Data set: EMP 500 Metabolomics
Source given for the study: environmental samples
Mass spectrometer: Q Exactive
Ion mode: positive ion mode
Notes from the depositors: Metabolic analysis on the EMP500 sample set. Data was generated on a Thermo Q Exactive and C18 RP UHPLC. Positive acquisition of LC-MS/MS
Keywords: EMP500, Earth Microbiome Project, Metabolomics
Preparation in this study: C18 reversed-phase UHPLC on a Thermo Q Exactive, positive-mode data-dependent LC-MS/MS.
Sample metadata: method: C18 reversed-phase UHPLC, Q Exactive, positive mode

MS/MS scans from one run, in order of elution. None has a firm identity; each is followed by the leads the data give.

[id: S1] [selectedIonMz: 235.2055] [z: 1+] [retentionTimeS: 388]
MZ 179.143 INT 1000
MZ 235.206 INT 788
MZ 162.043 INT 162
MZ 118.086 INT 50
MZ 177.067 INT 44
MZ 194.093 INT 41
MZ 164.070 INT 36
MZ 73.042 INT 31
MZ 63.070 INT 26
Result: Ion formula probably C16H27O+. (p = 0.73).
Peak assignments: 179.143: C12H19O+ (C4H8 lost); 235.206: C16H27O+ (precursor)

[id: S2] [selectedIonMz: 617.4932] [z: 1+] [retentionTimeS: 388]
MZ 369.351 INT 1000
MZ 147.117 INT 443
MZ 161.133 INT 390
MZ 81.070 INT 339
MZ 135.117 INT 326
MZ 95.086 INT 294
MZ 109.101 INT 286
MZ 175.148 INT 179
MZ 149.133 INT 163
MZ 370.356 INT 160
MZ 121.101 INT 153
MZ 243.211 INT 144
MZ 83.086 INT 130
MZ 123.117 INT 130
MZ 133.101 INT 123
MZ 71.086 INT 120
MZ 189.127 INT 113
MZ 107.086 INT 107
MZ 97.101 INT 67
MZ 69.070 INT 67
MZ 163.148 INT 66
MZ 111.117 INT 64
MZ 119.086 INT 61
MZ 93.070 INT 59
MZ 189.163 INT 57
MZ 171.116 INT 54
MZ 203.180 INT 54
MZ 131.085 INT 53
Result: Candidate ion formulas, none certain: C42H65O3+, score 0.41. By mass alone: 171.116 C13H15+, 163.148 C12H19+, 161.133 C12H17+, 149.133 C11H17+, 147.117 C11H15+, 135.117 C10H15+, 133.101 C10H13+, 131.085 C10H11+, 123.117 C9H15+, 121.101 C9H13+, 119.086 C9H11+, 111.117 C8H15+, 109.101 C8H13+, 107.086 C8H11+, 97.101 C7H13+, 95.086 C7H11+, 93.070 C7H9+, 83.086 C6H11+, 81.070 C6H9+, 71.086 C5H11+, 69.070 C5H9+.

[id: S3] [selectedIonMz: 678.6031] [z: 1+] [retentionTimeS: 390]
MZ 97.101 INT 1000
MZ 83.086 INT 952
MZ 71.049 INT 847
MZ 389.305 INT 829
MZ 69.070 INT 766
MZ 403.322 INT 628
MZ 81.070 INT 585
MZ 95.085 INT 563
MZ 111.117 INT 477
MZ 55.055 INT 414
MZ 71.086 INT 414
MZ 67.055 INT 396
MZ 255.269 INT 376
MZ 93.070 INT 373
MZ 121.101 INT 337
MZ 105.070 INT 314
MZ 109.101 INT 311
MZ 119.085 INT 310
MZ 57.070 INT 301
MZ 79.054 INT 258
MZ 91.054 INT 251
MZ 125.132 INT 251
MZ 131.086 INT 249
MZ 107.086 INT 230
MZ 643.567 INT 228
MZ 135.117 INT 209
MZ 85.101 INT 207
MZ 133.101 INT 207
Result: Mass differences fit H2O + NH3 to 643.567. By mass alone: 135.117 C10H15+, 133.101 C10H13+, 131.086 C10H11+, 125.132 C9H17+, 121.101 C9H13+, 119.085 C9H11+, 111.117 C8H15+, 109.101 C8H13+, 107.086 C8H11+, 105.070 C8H9+, 97.101 C7H13+, 95.085 C7H11+, 93.070 C7H9+, 91.054 C7H7+, 85.101 C6H13+, 83.086 C6H11+, 81.070 C6H9+, 79.054 C6H7+, 71.086 C5H11+, 71.049 C4H7O+, 69.070 C5H9+, 67.055 C5H7+, 57.070 C4H9+, 55.055 C4H7+.

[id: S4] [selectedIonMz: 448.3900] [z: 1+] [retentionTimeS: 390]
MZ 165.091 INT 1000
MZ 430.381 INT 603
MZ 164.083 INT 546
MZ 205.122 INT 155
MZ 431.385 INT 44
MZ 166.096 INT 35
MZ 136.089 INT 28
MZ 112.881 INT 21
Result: Candidate ion formulas, none certain: C27H50N3O2+, score 0.77. The first would be C27H49N3O2 as [M+H]+. Under C27H50N3O2+: peaks explained: 430.381 C27H48N3O+, 205.122 C13H17O2+, 165.091 C10H13O2+. Mass differences fit H2O to 430.381.

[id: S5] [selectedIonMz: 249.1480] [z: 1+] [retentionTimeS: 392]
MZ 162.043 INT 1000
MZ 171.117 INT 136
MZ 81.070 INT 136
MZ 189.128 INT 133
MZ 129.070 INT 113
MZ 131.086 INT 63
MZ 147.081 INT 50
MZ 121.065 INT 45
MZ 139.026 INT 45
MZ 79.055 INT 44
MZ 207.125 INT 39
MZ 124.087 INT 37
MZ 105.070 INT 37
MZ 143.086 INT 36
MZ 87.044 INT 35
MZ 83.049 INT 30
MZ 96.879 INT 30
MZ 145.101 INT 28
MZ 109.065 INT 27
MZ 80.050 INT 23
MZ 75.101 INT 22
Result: Ion formula probably C15H21O3+. Some main peaks are unassigned, so the spectrum may be mixed.

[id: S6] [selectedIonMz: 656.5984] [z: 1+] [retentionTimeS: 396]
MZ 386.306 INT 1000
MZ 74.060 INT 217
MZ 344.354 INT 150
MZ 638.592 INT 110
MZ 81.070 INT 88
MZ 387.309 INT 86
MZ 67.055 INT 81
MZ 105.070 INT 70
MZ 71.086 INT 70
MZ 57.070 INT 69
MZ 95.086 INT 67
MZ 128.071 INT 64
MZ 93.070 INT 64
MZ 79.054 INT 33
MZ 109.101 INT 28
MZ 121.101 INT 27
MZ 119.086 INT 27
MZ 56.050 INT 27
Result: Candidate ion formulas, none certain: C43H78NO3+, score 0.59. Under C43H78NO3+: peaks explained: 386.306 C25H40NO2+, 344.354 C21H46NO2+, 128.071 C6H10NO2+, 105.070 C8H9+, 95.086 C7H11+, 93.070 C7H9+, 81.070 C6H9+, 74.060 C3H8NO+, 71.086 C5H11+, 67.055 C5H7+, 57.070 C4H9+.

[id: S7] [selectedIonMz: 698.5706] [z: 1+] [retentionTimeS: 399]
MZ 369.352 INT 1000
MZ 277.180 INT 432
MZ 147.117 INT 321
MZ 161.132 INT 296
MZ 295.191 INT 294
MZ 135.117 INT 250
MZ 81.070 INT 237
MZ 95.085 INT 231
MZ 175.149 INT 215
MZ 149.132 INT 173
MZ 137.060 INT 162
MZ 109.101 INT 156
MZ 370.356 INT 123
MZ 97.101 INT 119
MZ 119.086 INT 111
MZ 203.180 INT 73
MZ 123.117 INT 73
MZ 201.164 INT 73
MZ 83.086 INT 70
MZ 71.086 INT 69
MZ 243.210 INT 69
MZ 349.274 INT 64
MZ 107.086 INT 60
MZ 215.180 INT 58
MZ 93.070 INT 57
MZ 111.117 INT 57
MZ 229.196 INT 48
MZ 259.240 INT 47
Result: Ion formula probably C44H76NO5+. (p = 0.55).
Peak assignments: 71.086: C5H11+; 81.070: C6H9+; 83.086: C6H11+; 93.070: C7H9+; 95.085: C7H11+; 97.101: C7H13+; 107.086: C8H11+; 109.101: C8H13+; 111.117: C8H15+; 119.086: C9H11+; 123.117: C9H15+; 135.117: C10H15+; 137.060: C8H9O2+; 147.117: C11H15+; 149.132: C11H17+; 161.132: C12H17+; 175.149: C13H19+; 201.164: C15H21+; 203.180: C15H23+; 215.180: C16H23+; 229.196: C17H25+; 243.210: C18H27+; 277.180: C17H25O3+; 295.191: C17H27O4+; 349.274: C22H37O3+; 369.352: C27H45+

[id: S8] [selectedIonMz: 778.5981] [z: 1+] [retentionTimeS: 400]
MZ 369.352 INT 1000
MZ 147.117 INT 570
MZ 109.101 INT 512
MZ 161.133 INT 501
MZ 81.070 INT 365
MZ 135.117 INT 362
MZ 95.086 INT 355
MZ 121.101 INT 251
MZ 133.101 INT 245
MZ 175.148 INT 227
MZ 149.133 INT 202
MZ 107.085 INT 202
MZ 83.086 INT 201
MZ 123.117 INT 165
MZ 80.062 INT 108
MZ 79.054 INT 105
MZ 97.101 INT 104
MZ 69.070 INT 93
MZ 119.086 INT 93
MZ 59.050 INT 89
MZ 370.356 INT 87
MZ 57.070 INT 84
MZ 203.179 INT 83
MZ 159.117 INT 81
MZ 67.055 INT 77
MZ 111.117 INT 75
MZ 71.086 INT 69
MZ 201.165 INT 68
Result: C49H80NO6+; most likely C49H76O6 as [M+NH4]+. No structure assigned. (p = 0.90).
Peak assignments: 57.070: C4H9+; 59.050: C3H7O+; 67.055: C5H7+; 69.070: C5H9+; 71.086: C5H11+; 79.054: C6H7+; 81.070: C6H9+; 83.086: C6H11+; 95.086: C7H11+; 97.101: C7H13+; 107.085: C8H11+; 109.101: C8H13+; 111.117: C8H15+; 119.086: C9H11+; 121.101: C9H13+; 123.117: C9H15+; 133.101: C10H13+; 135.117: C10H15+; 147.117: C11H15+; 149.133: C11H17+; 159.117: C12H15+; 161.133: C12H17+; 175.148: C13H19+; 203.179: C15H23+; 369.352: C27H45+

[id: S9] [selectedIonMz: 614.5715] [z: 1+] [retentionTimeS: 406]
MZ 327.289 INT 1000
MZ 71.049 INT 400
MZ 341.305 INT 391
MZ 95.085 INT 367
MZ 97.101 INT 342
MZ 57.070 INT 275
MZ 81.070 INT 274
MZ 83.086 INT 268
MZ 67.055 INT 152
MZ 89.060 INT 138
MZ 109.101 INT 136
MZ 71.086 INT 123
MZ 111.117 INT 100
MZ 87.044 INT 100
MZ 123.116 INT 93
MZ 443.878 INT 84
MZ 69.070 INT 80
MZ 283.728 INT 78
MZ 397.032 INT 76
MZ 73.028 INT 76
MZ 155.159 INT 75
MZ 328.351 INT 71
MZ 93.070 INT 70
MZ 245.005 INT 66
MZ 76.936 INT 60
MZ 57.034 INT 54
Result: C37H76NO5+; most likely C37H72O5 as [M+NH4]+. No structure assigned. Likely class: Glycerolipids. (p = 0.74).
Peak assignments: 57.034: C3H5O+; 57.070: C4H9+; 67.055: C5H7+; 69.070: C5H9+; 71.049: C4H7O+; 71.086: C5H11+; 73.028: C3H5O2+; 81.070: C6H9+; 83.086: C6H11+; 87.044: C4H7O2+; 93.070: C7H9+; 95.085: C7H11+; 97.101: C7H13+; 109.101: C8H13+; 111.117: C8H15+; 123.116: C9H15+; 327.289: C20H39O3+; 341.305: C21H41O3+

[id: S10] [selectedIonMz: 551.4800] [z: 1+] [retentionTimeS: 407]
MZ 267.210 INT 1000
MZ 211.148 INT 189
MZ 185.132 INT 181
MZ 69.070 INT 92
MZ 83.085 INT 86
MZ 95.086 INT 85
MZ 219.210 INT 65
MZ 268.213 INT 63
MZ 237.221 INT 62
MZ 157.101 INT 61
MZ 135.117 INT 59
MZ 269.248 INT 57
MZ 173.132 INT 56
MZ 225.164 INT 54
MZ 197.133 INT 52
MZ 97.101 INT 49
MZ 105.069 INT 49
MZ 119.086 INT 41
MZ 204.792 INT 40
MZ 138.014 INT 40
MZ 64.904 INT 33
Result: Ion formula probably C38H63O2+. (p = 0.55).
Peak assignments: 69.070: C5H9+; 83.085: C6H11+; 95.086: C7H11+; 97.101: C7H13+; 105.069: C8H9+; 119.086: C9H11+; 135.117: C10H15+; 157.101: C12H13+; 173.132: C13H17+; 185.132: C14H17+; 197.133: C15H17+; 211.148: C16H19+; 219.210: C16H27+; 225.164: C17H21+; 237.221: C16H29O+; 267.210: C20H27+; 269.248: C17H33O2+
Ranked candidates for C38H62O2 [M+H]+: 0.18 CCCCCCCCCCCCCCCCCC(=O)OCC=C(C)C=CC=C(C)C=CC1=C(C)C=CCC1(C)C (in silico); 0.82 none of these

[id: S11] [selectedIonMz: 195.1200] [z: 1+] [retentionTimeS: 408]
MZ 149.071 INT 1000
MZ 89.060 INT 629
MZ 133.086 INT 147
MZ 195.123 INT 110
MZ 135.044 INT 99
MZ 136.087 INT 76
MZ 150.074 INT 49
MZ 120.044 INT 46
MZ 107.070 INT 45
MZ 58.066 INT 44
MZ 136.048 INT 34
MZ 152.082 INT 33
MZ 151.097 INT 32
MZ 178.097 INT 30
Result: No confident match or formula.

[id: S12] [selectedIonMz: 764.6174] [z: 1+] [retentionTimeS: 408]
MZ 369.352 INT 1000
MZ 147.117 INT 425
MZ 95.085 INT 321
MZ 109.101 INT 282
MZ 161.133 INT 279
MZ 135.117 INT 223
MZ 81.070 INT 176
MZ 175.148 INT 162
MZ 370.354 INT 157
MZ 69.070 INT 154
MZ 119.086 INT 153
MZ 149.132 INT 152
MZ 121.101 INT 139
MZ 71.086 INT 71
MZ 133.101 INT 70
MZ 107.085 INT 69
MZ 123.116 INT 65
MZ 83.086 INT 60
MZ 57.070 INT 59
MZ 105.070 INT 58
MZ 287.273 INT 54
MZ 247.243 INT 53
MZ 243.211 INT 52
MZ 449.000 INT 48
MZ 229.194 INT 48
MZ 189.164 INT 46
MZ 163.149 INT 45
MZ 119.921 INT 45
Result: By mass alone: 161.133 C12H17+, 149.132 C11H17+, 147.117 C11H15+, 135.117 C10H15+, 133.101 C10H13+, 123.116 C9H15+, 121.101 C9H13+, 119.086 C9H11+, 109.101 C8H13+, 107.085 C8H11+, 105.070 C8H9+, 95.085 C7H11+, 83.086 C6H11+, 81.070 C6H9+, 71.086 C5H11+, 69.070 C5H9+, 57.070 C4H9+.

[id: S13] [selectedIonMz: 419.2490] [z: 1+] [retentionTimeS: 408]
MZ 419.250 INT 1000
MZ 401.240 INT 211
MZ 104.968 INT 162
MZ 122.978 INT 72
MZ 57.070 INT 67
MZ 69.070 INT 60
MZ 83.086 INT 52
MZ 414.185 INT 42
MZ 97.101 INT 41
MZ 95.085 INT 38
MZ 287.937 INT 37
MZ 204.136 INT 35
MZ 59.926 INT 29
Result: Mass differences fit H2O to 401.240. By mass alone: 97.101 C7H13+, 95.085 C7H11+, 83.086 C6H11+, 69.070 C5H9+, 57.070 C4H9+.

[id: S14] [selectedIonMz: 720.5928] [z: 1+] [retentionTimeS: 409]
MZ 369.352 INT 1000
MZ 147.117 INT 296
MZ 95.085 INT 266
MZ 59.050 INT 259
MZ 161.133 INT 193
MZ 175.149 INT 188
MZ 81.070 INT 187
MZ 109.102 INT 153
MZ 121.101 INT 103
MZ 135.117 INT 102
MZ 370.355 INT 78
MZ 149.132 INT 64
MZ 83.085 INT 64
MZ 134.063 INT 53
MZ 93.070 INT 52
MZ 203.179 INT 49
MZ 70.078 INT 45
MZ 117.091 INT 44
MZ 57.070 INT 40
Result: Candidate ion formulas, none certain: C47H78NO4+, score 0.55. Under C47H78NO4+: main product ions: 369.352 C27H45+, 203.179 C15H23+, 175.149 C13H19+, 161.133 C12H17+, 149.132 C11H17+, 147.117 C11H15+, 135.117 C10H15+, 121.101 C9H13+, 117.091 C6H13O2+, 109.102 C8H13+, 95.085 C7H11+, 93.070 C7H9+, 83.085 C6H11+, 81.070 C6H9+, 59.050 C3H7O+.

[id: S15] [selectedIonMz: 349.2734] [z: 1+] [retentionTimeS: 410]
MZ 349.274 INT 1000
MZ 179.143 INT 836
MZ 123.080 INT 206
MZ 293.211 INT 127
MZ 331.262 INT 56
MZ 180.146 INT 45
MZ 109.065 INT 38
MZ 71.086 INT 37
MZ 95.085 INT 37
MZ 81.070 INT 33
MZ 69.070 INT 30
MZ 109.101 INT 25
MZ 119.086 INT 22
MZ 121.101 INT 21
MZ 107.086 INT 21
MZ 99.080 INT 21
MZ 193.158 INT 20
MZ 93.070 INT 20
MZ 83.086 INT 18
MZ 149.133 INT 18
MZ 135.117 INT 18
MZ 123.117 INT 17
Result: Tentatively 12,15-Epoxy-13,14-dimethyleicosa-10,12,14-trienoic acid, CCCCCc1oc(C=CCCCCCCCCC(=O)O)c(C)c1C or a related isomer (C22H36O3, [M+H]+). (p = 0.51).
Peak assignments: 71.086: C5H11+; 95.085: C7H11+; 109.065: C7H9O+; 123.080: C8H11O+; 179.143: C12H19O+; 293.211: C18H29O3+ (C4H8 lost); 331.262: C22H35O2+ (H2O lost); 349.274: C22H37O3+ (precursor)
Ranked candidates for C22H36O3 [M+H]+: 0.30 12,15-Epoxy-13,14-dimethyleicosa-10,12,14-trienoic acid, CCCCCc1oc(C=CCCCCCCCCC(=O)O)c(C)c1C; 0.04 10-(4-octylfuran-3-yl)dec-8-enoic acid, CCCCCCCCc1cocc1CC=CCCCCCCC(=O)O; 0.66 none of these

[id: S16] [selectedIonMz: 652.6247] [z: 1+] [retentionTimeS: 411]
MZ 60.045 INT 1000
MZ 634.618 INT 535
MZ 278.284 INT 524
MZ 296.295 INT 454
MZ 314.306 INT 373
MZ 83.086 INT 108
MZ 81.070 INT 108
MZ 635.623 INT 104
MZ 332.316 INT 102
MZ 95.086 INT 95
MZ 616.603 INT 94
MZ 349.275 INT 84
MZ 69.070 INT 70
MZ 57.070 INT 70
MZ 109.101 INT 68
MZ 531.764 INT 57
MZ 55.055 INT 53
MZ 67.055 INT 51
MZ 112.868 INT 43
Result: Probably Cer 41:1;O3, C41H81NO4, as [M+H]+. (p = 0.88).
Peak assignments: 55.055: C4H7+; 57.070: C4H9+; 60.045: C2H6NO+; 67.055: C5H7+; 69.070: C5H9+; 81.070: C6H9+; 83.086: C6H11+; 95.086: C7H11+; 109.101: C8H13+; 278.284: C19H36N+; 296.295: C19H38NO+; 314.306: C19H40NO2+; 332.316: C19H42NO3+; 349.275: C22H37O3+; 616.603: C41H78NO2+ (2 H2O lost)

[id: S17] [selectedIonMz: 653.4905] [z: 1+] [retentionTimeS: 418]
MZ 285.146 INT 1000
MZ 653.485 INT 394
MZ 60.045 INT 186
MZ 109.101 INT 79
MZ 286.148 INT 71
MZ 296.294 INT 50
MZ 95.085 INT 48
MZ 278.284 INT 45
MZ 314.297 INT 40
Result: By mass alone: 109.101 C8H13+, 60.045 C2H6NO+.

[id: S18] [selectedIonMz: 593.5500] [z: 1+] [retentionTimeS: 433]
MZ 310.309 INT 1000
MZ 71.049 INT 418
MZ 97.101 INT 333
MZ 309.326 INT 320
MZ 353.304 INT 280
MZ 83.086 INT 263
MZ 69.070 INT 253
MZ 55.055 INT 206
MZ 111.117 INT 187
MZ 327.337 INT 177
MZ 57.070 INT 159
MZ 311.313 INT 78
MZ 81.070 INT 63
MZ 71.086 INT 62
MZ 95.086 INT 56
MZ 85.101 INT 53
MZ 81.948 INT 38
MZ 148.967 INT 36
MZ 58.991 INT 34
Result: Ion formula probably C38H73O4+. (p = 0.55).
Peak assignments: 55.055: C4H7+; 57.070: C4H9+; 69.070: C5H9+; 71.049: C4H7O+; 71.086: C5H11+; 81.070: C6H9+; 83.086: C6H11+; 85.101: C6H13+; 95.086: C7H11+; 97.101: C7H13+; 111.117: C8H15+; 353.304: C22H41O3+

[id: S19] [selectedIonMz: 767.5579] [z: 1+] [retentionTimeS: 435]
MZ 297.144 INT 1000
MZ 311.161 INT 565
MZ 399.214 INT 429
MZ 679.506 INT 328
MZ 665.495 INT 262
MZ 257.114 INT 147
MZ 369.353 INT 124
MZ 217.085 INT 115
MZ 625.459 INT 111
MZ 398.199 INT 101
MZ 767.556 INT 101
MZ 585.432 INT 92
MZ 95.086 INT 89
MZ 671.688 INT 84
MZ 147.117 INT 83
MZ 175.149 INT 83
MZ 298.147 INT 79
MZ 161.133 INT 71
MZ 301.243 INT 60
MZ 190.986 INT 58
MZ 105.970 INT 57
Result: By mass alone: 161.133 C12H17+, 147.117 C11H15+, 95.086 C7H11+.
